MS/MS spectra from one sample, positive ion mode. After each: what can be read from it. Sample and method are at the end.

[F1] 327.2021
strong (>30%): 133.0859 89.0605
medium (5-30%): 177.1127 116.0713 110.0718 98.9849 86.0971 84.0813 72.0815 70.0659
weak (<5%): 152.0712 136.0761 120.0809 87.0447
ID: By mass alone: 116.0713 C5H10NO2+, 110.0718 C5H8N3+, 89.0605 C4H9O2+, 86.0971 C5H12N+, 84.0813 C5H10N+, 72.0815 C4H10N+, 70.0659 C4H8N+. RT 2.5 min. Energy setting: 40.

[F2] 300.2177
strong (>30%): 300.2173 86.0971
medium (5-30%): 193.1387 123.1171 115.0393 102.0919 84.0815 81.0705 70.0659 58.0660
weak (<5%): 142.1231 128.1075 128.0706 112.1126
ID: Likely formula C16H29NO4 ([M+H]+, ion C16H30NO4+). (p = 0.77). RT 2.7 min. Energy setting: 40.
Possible structures for C16H29NO4 [M+H]+ (probability): CCN1C(C)(C)CC(OC(=O)CCC(=O)OC)CC1(C)C 0.31 | CCN1C(C)(C)CC(OC(=O)CCCC(=O)O)CC1(C)C (in silico) 0.10 | other 0.59

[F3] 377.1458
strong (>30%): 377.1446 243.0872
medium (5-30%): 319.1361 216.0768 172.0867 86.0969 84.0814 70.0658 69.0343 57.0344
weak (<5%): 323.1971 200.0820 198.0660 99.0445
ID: By mass alone: 99.0445 C5H7O2+, 86.0969 C5H12N+, 84.0814 C5H10N+, 70.0658 C4H8N+, 69.0343 C4H5O+, 57.0344 C3H5O+. RT 2.6 min. Energy setting: 40.

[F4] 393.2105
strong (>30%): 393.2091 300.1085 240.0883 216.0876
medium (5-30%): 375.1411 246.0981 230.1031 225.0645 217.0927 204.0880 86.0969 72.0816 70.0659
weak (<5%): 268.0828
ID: The ion is C16H34NaO9+. Another ion of the same compound would help confirm this. Some main peaks are unassigned, so the spectrum may be mixed. The spectrum may be mixed. RT 2.6 min. Energy setting: 40.

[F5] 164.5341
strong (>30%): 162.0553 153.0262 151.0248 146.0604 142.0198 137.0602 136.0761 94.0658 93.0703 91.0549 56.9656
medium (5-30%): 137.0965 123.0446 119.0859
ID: No confident match or formula. RT 2.5 min. Energy setting: 40.

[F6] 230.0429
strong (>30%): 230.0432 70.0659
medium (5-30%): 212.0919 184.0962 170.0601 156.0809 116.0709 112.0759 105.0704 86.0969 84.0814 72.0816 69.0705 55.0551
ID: Tentative composition C10H9NNaO4+. Another ion of the same compound would help confirm this. RT 2.5 min. Energy setting: 40.

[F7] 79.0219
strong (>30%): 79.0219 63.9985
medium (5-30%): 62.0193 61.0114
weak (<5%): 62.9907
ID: Tentative composition C2H7OS+. (p = 0.90). RT 2.5 min. Energy setting: 40.
Possible structures for C2H6OS [M+H]+ (probability): Dimethyl sulfoxide, C[S+](C)[O-] 0.27 | 2-Mercaptoethanol, OCCS 0.04 | other 0.69

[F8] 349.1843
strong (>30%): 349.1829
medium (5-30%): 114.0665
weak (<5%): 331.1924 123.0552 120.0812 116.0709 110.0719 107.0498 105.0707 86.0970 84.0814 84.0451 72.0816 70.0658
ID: By mass alone: 120.0812 C8H10N+, 116.0709 C5H10NO2+, 114.0665 C4H8N3O+, 107.0498 C7H7O+, 86.0970 C5H12N+, 84.0814 C5H10N+, 72.0816 C4H10N+, 70.0658 C4H8N+. RT 2.5 min. Energy setting: 40.

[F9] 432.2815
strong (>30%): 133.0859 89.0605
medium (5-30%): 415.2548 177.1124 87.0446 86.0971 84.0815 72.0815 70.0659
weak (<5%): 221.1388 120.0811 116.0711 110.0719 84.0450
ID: [M+NH4]+ of C18H38O10, probably Nonaethylene glycol, OCCOCCOCCOCCOCCOCCOCCOCCOCCO. Class: Organooxygen compounds. (p = 0.86). RT 2.7 min. Energy setting: 40.
Possible structures for C18H38O10 [M+NH4]+ (probability): Nonaethylene glycol, OCCOCCOCCOCCOCCOCCOCCOCCOCCO 0.86 | other 0.14

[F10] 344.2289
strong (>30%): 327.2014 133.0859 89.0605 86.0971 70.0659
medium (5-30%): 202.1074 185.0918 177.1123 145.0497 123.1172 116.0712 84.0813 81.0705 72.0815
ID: Tentative composition C14H34NO8+. A better scan would help confirm this. (p = 0.80). RT 2.4 min. Energy setting: 40.

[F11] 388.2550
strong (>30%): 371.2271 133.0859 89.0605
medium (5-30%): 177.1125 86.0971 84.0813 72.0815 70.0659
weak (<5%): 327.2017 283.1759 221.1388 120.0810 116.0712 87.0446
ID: [M+NH4]+ of C16H34O9, probably Octaethylene glycol, OCCOCCOCCOCCOCCOCCOCCOCCO. Class: Organooxygen compounds. (p = 0.88). RT 2.6 min. Energy setting: 40.
Possible structures for C16H34O9 [M+NH4]+ (probability): Octaethylene glycol, OCCOCCOCCOCCOCCOCCOCCOCCO 0.88 | other 0.12

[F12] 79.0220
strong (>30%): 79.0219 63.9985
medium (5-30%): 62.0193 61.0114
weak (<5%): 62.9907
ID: Tentative composition C2H7OS+. (p = 0.90). RT 2.6 min. Energy setting: 40.
Possible structures for C2H6OS [M+H]+ (probability): Dimethyl sulfoxide, C[S+](C)[O-] 0.27 | 2-Mercaptoethanol, OCCS 0.04 | other 0.69

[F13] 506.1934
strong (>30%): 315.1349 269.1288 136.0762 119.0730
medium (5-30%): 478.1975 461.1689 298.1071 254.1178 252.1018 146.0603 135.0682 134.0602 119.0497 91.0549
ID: Tentative composition C27H28N3O7+. Class: Carboxylic acids and derivatives. (p = 0.76). RT 2.5 min. Energy setting: 40.
Possible structures for C27H27N3O7 [M+H]+ (probability): NC1Cc2ccc(O)c(c2)Oc2ccc(cc2)CC(C(=O)O)NC(=O)C(Cc2ccc(O)cc2)NC1=O (in silico) 0.12 | other 0.88

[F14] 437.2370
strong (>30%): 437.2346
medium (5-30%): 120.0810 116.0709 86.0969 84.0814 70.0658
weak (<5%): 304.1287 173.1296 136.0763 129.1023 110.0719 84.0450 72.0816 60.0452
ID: Ranked ion formulas (unconfirmed): C19H34N4NaO6+ (100% of fragment height). By mass alone: 120.0810 C8H10N+, 116.0709 C5H10NO2+, 86.0969 C5H12N+, 84.0814 C5H10N+, 84.0450 C4H6NO+, 72.0816 C4H10N+, 70.0658 C4H8N+, 60.0452 C2H6NO+. RT 2.7 min. Energy setting: 40.

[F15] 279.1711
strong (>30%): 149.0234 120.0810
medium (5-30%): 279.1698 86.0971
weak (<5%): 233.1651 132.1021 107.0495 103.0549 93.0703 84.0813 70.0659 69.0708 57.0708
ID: [M+H]+ of C15H22N2O3; a weak lead is H-Ile-Phe, CCC(C)C(N)C(=O)NC(Cc1ccccc1)C(=O)O or something close to it. Class: Carboxylic acids and derivatives. (p = 0.63) The spectrum may be mixed. RT 2.7 min. Energy setting: 40.
Possible structures for C15H22N2O3 [M+H]+ (probability): H-Leu-Phe-OH, CC(C)CC(N)C(=O)NC(Cc1ccccc1)C(=O)O 0.12 | H-Phe-Leu-OH, CC(C)CC(NC(=O)C(N)Cc1ccccc1)C(=O)O 0.06 | H-Ile-Phe, CCC(C)C(N)C(=O)NC(Cc1ccccc1)C(=O)O 0.05 | Phenylalanylisoleucine, CCC(C)C(NC(=O)C(N)Cc1ccccc1)C(=O)O 0.03 | other 0.74

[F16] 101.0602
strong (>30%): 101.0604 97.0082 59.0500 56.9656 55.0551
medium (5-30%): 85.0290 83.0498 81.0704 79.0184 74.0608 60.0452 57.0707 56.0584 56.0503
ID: Tentative composition C5H9O2+. A better scan would help confirm this. (p = 0.72). RT 2.6 min. Energy setting: 40.
Possible structures for C5H8O2 [M+H]+ (probability): 5-valerolactone, O=C1CCCCO1 0.11 | Glutaraldehyde, O=CCCCC=O 0.03 | other 0.86

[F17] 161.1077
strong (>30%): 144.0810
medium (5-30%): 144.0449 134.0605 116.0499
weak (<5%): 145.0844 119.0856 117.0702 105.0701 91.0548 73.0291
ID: Likely formula C10H12N2 ([M+H]+, ion C10H13N2+). Class: Indoles and derivatives. A better scan would help confirm this. (p = 0.90). RT 2.5 min. Energy setting: 40.
Possible structures for C10H12N2 [M+H]+ (probability): Tryptamine, NCCc1c[nH]c2ccccc12 0.18 | other 0.82

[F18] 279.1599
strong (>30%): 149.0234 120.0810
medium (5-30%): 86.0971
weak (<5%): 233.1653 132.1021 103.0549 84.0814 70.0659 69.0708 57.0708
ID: By mass alone: 120.0810 C8H10N+, 86.0971 C5H12N+. The spectrum may be mixed. RT 2.7 min. Energy setting: 40.

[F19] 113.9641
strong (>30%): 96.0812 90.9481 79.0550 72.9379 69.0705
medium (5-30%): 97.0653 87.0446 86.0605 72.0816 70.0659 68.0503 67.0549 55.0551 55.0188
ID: Probably not a sample metabolite as such: iron adduct ion, FeC2H4NO+. (p = 0.97) The spectrum may be mixed. RT 2.5 min. Energy setting: 40.

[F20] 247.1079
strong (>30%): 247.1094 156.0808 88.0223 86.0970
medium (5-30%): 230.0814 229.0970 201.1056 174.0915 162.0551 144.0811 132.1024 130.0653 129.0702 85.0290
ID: Likely formula C13H14N2O3 ([M+H]+, ion C13H15N2O3+). (p = 0.82). RT 2.6 min. Energy setting: 40.
Possible structures for C13H14N2O3 [M+H]+ (probability): O=C(O)C1Cc2c([nH]c3ccccc23)C(CO)N1 0.36 | other 0.64

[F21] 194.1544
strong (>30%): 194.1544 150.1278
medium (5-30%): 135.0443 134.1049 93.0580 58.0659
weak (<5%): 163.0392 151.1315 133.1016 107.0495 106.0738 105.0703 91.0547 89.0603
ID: Tentative composition C12H20NO+. This spectrum alone may not be enough to confirm it. (p = 0.82). RT 2.7 min. Energy setting: 40.

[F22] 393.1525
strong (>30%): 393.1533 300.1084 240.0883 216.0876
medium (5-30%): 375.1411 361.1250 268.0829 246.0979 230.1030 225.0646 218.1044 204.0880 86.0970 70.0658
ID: [M+H]+ of C16H20N6O6; best candidate, uncertain: COC(=O)NC(C(=O)OC)C(O)Cc1c(C)nc2n(C)c3nc[nH]c3c(=O)n12. Class: Carboxylic acids and derivatives. (p = 0.65). RT 2.5 min. Energy setting: 40.
Possible structures for C16H20N6O6 [M+H]+ (probability): COC(=O)NC(C(=O)OC)C(O)Cc1c(C)nc2n(C)c3nc[nH]c3c(=O)n12 0.65 | COC(=O)NC(CC(O)c1c(C)nc2n(C)c3nc[nH]c3c(=O)n12)C(=O)OC (in silico) 0.03 | other 0.32

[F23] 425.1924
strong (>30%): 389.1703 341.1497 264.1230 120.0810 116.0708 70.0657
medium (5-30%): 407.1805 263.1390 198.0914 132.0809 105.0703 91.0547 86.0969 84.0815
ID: Likely formula C20H28N2O8 ([M+H]+, ion C20H29N2O8+). Class: Carboxylic acids and derivatives. (p = 0.95). RT 2.6 min. Energy setting: 40.
Possible structures for C20H28N2O8 [M+H]+ (probability): O=C(CNC(Cc1ccccc1)C(=O)N1CCCC1C(=O)O)C(O)C(O)C(O)CO (in silico) 0.13 | O=C(O)C1CCCN1C(=O)C(Cc1ccccc1)NCC1(O)OC(CO)C(O)C1O (in silico) 0.04 | other 0.83

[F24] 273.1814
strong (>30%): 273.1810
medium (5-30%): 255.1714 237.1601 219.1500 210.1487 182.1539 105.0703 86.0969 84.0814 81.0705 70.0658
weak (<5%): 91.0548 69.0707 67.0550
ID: Tentative composition C13H25N2O4+. This spectrum alone may not be enough to confirm it. (p = 0.79). RT 2.5 min. Energy setting: 40.

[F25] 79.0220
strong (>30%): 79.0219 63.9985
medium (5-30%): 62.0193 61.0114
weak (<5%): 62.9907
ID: Tentative composition C2H7OS+. (p = 0.90). RT 2.4 min. Energy setting: 40.
Possible structures for C2H6OS [M+H]+ (probability): Dimethyl sulfoxide, C[S+](C)[O-] 0.27 | 2-Mercaptoethanol, OCCS 0.04 | other 0.69

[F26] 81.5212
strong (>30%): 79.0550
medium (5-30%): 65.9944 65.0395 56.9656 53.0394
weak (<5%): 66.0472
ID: Unassigned. The spectrum may be mixed. RT 2.6 min. Energy setting: 40.

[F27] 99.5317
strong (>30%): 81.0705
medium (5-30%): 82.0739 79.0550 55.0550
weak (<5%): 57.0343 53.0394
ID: No confident match or formula. The spectrum may be mixed. RT 2.5 min. Energy setting: 40.

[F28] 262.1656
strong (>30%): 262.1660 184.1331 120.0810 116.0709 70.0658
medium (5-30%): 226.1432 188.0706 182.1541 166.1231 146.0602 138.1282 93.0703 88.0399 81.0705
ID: Likely formula C12H23NO5 ([M+H]+, ion C12H24NO5+). (p = 0.89). RT 2.4 min. Energy setting: 40.

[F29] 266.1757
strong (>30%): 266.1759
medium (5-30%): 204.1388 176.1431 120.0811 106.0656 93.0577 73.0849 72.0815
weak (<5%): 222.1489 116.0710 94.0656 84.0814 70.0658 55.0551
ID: Tentative composition C15H24NO3+. (p = 0.70). RT 2.5 min. Energy setting: 40.

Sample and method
Source: Mus musculus
Mass spectrometer: ABI Sciex 5600 TripleTOF
Preparation in this study: Feces thawed on ice, homogenized in methanol/water (80:20), centrifuged, filtered; reversed-phase UPLC BEH C18 with ABI Sciex 5600 TripleTOF.
Material: Feces
Treatment: ovariectomy plus saline injection
Run details: sample source: feces
Project: Irisin promotes bone tissue repair and intestinal protection in osteoporotic mice
